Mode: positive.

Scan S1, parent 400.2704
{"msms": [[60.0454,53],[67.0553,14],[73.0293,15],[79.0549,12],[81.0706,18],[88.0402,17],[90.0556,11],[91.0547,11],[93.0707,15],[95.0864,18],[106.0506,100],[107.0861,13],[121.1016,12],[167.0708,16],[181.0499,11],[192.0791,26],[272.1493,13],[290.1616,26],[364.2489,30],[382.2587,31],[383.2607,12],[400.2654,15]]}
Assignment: Likely formula C21H37NO6 ([M+H]+, ion C21H38NO6+). RT = 796 s.
Peaks: 290.1616: C13H24NO6+ | 192.0791: C11H12O3+• | 181.0499: C9H9O4+ | 167.0708: C9H11O3+ | 121.1016: C9H13+ | 107.0861: C8H11+ | 106.0506: C3H8NO3+ | 95.0864: C7H11+ | 93.0707: C7H9+ | 91.0547: C7H7+ | 90.0556: C3H8NO2+ | 88.0402: C3H6NO2+ | 81.0706: C6H9+ | 79.0549: C6H7+ | 73.0293: C3H5O2+ | 67.0553: C5H7+ | 60.0454: C2H6NO+

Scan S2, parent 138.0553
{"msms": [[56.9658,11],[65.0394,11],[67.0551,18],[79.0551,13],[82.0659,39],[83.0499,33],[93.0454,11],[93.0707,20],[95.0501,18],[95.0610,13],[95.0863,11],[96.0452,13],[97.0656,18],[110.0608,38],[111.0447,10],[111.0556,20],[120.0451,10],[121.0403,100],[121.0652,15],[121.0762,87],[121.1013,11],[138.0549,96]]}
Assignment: Ion formula probably C7H8NO2+. RT = 794 s

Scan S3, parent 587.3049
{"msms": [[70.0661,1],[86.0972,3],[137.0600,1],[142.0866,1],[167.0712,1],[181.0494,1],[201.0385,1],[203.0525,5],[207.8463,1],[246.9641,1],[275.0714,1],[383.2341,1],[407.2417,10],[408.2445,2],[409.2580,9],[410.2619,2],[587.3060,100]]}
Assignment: Precursor loses C6H12O6 to 407.2417. By mass alone: 167.0712 C9H11O3+, 142.0866 C7H12NO2+, 86.0972 C5H12N+. RT = 795 s

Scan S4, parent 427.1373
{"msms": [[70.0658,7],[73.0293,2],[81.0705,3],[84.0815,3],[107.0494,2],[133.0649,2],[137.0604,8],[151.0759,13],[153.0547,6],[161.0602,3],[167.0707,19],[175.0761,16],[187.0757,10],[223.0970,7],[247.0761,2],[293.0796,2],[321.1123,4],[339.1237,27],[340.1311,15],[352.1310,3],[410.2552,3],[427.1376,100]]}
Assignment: By mass alone: 137.0604 C8H9O2+, 107.0494 C7H7O+, 84.0815 C5H10N+, 81.0705 C6H9+, 73.0293 C3H5O2+, 70.0658 C4H8N+. RT = 793 s

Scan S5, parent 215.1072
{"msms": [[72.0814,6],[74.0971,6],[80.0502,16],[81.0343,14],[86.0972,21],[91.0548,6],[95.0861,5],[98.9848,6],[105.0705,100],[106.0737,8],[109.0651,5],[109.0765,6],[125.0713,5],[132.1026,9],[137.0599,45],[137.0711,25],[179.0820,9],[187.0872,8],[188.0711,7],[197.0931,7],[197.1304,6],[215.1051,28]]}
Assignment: Precursor loses C6H6 to 137.0599. By mass alone: 109.0765 C6H9N2+, 109.0651 C7H9O+, 105.0705 C8H9+, 95.0861 C7H11+, 91.0548 C7H7+, 86.0972 C5H12N+, 81.0343 C5H5O+, 80.0502 C5H6N+, 74.0971 C4H12N+, 72.0814 C4H10N+. RT = 790 s

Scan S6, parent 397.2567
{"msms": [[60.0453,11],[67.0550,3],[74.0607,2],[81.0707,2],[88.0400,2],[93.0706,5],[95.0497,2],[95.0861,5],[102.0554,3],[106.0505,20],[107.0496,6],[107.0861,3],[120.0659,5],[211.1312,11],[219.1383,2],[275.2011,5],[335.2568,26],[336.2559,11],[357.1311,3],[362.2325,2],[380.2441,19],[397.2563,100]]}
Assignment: By mass alone: 120.0659 C4H10NO3+, 107.0861 C8H11+, 107.0496 C7H7O+, 106.0505 C3H8NO3+, 102.0554 C4H8NO2+, 95.0861 C7H11+, 95.0497 C6H7O+, 93.0706 C7H9+, 88.0400 C3H6NO2+, 81.0707 C6H9+, 74.0607 C3H8NO+, 67.0550 C5H7+, 60.0453 C2H6NO+. RT = 790 s

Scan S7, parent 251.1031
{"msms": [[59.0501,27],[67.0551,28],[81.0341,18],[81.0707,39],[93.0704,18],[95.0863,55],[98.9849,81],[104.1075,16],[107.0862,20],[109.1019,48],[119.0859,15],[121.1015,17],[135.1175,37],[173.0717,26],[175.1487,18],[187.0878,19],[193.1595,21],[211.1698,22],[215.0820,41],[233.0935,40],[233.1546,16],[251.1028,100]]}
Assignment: Ion formula probably C12H15N2O4+. Another ion of the same compound would help confirm this. RT = 793 s.
Peaks: 251.1028: C12H15N2O4+ (precursor) | 233.0935: C12H13N2O3+ (H2O lost) | 215.0820: C12H11N2O2+ (2 H2O lost) | 187.0878: C11H11N2O+ (CH2O2 + H2O lost) | 173.0717: C10H9N2O+ (C2H6O3 lost) | 135.1175: C10H15+ | 121.1015: C9H13+ | 119.0859: C9H11+ | 109.1019: C8H13+ | 107.0862: C8H11+ | 95.0863: C7H11+ | 93.0704: C7H9+ | 81.0707: C6H9+ | 81.0341: C5H5O+ | 67.0551: C5H7+ | 59.0501: C3H7O+

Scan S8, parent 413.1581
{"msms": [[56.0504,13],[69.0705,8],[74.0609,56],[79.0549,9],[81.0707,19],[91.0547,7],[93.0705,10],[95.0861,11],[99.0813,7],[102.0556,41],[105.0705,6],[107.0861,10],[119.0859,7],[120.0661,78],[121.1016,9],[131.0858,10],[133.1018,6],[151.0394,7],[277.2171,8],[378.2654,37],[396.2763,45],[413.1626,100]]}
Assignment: By mass alone: 151.0394 C8H7O3+, 133.1018 C10H13+, 131.0858 C10H11+, 121.1016 C9H13+, 120.0661 C4H10NO3+, 119.0859 C9H11+, 107.0861 C8H11+, 105.0705 C8H9+, 102.0556 C4H8NO2+, 99.0813 C6H11O+, 95.0861 C7H11+, 93.0705 C7H9+, 91.0547 C7H7+, 81.0707 C6H9+, 79.0549 C6H7+, 74.0609 C3H8NO+, 69.0705 C5H9+. RT = 795 s

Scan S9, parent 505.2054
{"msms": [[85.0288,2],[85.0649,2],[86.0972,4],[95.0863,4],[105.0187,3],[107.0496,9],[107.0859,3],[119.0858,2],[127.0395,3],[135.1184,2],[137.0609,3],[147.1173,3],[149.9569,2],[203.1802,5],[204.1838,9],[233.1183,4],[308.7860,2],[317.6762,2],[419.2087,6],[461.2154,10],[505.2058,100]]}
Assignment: By mass alone: 147.1173 C11H15+, 137.0609 C8H9O2+, 127.0395 C6H7O3+, 119.0858 C9H11+, 107.0859 C8H11+, 107.0496 C7H7O+, 105.0187 C3H5O4+, 95.0863 C7H11+, 86.0972 C5H12N+, 85.0649 C5H9O+, 85.0288 C4H5O2+. RT = 790 s

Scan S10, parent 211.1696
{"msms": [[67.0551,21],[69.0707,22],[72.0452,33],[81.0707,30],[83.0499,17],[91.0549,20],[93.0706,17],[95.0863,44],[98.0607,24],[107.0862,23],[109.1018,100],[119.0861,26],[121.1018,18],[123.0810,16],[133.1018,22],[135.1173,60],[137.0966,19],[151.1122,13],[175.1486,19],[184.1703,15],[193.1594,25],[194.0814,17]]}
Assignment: Likely formula C13H22O2 ([M+H]+, ion C13H23O2+). RT = 791 s.
Peaks: 193.1594: C13H21O+ (H2O lost) | 175.1486: C13H19+ (2 H2O lost) | 151.1122: C10H15O+ (C3H8O lost) | 137.0966: C9H13O+ (C4H10O lost) | 135.1173: C10H15+ (C3H8O2 lost) | 133.1018: C10H13+ (C3H10O2 lost) | 123.0810: C8H11O+ (C5H12O lost) | 121.1018: C9H13+ (C4H10O2 lost) | 109.1018: C8H13+ | 107.0862: C8H11+ | 95.0863: C7H11+ | 93.0706: C7H9+ | 91.0549: C7H7+ | 83.0499: C5H7O+ | 81.0707: C6H9+ | 69.0707: C5H9+ | 67.0551: C5H7+

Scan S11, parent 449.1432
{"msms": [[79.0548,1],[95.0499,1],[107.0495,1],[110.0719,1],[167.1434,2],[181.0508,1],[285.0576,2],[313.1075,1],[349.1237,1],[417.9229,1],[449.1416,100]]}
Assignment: Ion formula probably C20H26NaO10+. Another ion of the same compound would help confirm this. RT = 798 s

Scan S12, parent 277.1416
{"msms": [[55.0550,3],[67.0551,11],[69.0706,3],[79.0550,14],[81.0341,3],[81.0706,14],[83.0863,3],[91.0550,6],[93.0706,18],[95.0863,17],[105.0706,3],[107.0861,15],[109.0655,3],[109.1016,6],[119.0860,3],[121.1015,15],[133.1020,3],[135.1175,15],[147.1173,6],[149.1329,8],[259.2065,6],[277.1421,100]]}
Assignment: Likely formula C14H22O4 ([M+Na]+, ion C14H22NaO4+). RT = 795 s.
Peaks: 277.1421: C14H22NaO4+ (precursor) | 149.1329: C11H17+ | 147.1173: C11H15+ | 135.1175: C10H15+ | 133.1020: C10H13+ | 121.1015: C9H13+ | 119.0860: C9H11+ | 109.1016: C8H13+ | 109.0655: C7H9O+ | 107.0861: C8H11+ | 105.0706: C8H9+ | 95.0863: C7H11+ | 93.0706: C7H9+ | 91.0550: C7H7+ | 83.0863: C6H11+ | 81.0706: C6H9+ | 81.0341: C5H5O+ | 79.0550: C6H7+ | 69.0706: C5H9+ | 67.0551: C5H7+ | 55.0550: C4H7+

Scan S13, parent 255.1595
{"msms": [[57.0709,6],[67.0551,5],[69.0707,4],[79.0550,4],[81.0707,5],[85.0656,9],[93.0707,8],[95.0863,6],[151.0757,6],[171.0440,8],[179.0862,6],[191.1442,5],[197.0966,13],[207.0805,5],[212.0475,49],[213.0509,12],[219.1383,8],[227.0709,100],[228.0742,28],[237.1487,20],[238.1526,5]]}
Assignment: Likely formula C14H22O4 ([M+H]+, ion C14H23O4+). Some main peaks are unassigned, so the spectrum may be mixed. RT = 797 s

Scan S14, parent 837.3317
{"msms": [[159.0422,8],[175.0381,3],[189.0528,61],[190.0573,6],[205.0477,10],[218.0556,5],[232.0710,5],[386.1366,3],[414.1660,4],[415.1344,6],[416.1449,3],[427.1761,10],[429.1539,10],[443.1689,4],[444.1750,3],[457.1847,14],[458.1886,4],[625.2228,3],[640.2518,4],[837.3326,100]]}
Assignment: Likely formula C42H54O16 ([M+Na]+, ion C42H54NaO16+). RT = 796 s.
Peaks: 837.3326: C42H54NaO16+ (precursor) | 457.1847: C23H30NaO8+ | 443.1689: C22H28NaO8+ | 429.1539: C21H26NaO8+ | 415.1344: C29H19O3+ | 205.0477: C9H10NaO4+ | 189.0528: C9H10NaO3+ | 175.0381: C8H8NaO3+ | 159.0422: C8H8NaO2+

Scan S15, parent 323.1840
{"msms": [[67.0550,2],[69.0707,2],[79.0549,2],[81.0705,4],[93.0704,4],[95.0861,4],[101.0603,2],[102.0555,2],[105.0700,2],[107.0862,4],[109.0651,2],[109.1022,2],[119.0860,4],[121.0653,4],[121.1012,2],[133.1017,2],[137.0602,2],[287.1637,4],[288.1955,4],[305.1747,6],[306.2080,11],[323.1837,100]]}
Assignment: Likely formula C16H28O5 ([M+Na]+, ion C16H28NaO5+). RT = 798 s.
Peaks: 323.1837: C16H28NaO5+ (precursor) | 305.1747: C16H26NaO4+ (H2O lost) | 137.0602: C8H9O2+ | 133.1017: C10H13+ | 121.1012: C9H13+ | 121.0653: C8H9O+ | 119.0860: C9H11+ | 109.1022: C8H13+ | 109.0651: C7H9O+ | 107.0862: C8H11+ | 105.0700: C8H9+ | 101.0603: C5H9O2+ | 95.0861: C7H11+ | 93.0704: C7H9+ | 81.0705: C6H9+ | 79.0549: C6H7+ | 69.0707: C5H9+ | 67.0550: C5H7+

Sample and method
Sample origin: Cyrtopodium glutiniferum
MS platform: Q Exactive Plus
Preparation in this study: Orchid extracts analysed on a Q Exactive Plus mass spectrometer.
Title: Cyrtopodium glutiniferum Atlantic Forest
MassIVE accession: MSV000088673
